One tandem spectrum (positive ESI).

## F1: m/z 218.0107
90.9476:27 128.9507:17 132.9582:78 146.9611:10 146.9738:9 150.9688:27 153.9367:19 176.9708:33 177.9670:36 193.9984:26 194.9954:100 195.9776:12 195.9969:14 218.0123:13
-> Reads as inorganic or metal-containing ion. (p = 0.80). Retention time: 12.1 min.

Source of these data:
Organism or sample type: Homo sapiens
Mass spectrometer: Q Exactive
Sample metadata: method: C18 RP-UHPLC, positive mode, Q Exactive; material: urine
Title: IIN - Seed Urine Data
Tags: Urine, Diabetes, Human
MassIVE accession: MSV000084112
